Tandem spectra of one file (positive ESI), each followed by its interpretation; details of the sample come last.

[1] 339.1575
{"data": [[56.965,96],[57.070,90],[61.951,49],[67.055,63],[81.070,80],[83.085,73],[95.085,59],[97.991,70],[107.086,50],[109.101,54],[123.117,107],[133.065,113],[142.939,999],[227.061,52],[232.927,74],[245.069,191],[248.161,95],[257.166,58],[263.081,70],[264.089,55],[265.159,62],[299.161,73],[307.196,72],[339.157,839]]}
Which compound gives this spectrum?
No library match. No formula scored well. Small ions: 123.117 C9H15+, 109.101 C8H13+, 95.085 C7H11+, 83.085 C6H11+, 81.070 C6H9+, 67.055 C5H7+, 57.070 C4H9+. RT 377 s.

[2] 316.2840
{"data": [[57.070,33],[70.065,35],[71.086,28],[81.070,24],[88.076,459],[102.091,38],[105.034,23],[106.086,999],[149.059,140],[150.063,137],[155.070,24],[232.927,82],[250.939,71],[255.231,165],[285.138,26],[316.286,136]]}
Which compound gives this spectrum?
[M+H]+ of C18H37NO3; probably N,N-bis(2-hydroxyethyl)tetradecanamide, CCCCCCCCCCCCCC(=O)N(CCO)CCO or a near isomer. Class: Fatty Acyls. RT 378 s.
Peak formulas, by exact mass: 88.076 = C4H10NO+; 106.086 = C4H12NO2+; 316.286 = C18H38NO3+ (precursor)
Possible structures for C18H37NO3 [M+H]+ (probability): N,N-bis(2-hydroxyethyl)tetradecanamide, CCCCCCCCCCCCCC(=O)N(CCO)CCO (0.71); none of these (0.29)

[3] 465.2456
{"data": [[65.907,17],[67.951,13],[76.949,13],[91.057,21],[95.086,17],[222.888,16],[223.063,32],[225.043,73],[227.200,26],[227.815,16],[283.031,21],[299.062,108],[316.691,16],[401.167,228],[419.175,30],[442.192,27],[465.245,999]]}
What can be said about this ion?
Tentative composition C23H38NaO8+. This ion alone may not settle the call. RT 379 s.

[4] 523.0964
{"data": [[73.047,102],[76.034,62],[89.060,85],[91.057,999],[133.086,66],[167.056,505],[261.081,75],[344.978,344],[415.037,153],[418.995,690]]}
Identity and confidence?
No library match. No formula scored well. Small ions: 133.086 C6H13O3+, 89.060 C4H9O2+. RT 380 s.

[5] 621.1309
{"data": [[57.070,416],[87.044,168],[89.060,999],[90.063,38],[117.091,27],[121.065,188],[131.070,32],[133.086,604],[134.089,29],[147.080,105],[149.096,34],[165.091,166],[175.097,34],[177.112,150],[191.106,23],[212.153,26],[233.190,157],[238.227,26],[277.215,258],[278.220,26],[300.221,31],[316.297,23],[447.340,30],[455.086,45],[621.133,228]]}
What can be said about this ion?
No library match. No formula scored well. Small ions: 165.091 C10H13O2+, 133.086 C6H13O3+, 121.065 C8H9O+, 89.060 C4H9O2+, 87.044 C4H7O2+, 57.070 C4H9+. RT 382 s.

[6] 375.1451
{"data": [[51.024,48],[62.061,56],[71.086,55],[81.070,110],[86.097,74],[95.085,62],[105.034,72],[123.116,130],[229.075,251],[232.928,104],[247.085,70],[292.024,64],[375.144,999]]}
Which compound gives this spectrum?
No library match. No formula scored well. Small ions: 123.116 C9H15+, 95.085 C7H11+, 86.097 C5H12N+, 81.070 C6H9+, 71.086 C5H11+. RT 382 s.

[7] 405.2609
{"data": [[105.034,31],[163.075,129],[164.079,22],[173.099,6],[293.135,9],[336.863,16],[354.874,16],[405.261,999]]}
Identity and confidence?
Tentative composition C22H38NaO5+. RT 384 s.
Peak formulas, by exact mass: 105.034 = C7H5O+; 163.075 = C10H11O2+; 293.135 = C14H22NaO5+; 405.261 = C22H38NaO5+ (precursor)

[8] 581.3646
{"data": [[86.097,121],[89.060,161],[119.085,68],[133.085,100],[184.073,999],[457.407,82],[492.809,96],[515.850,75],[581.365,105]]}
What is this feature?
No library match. No formula scored well. Small ions: 119.085 C9H11+, 89.060 C4H9O2+, 86.097 C5H12N+. RT 384 s.

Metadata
Mass spectrometer: Q Exactive
Study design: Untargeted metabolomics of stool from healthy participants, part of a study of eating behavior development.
Method: C18 RP-UHPLC, Q Exactive, positive mode
Run type: blank
Dataset: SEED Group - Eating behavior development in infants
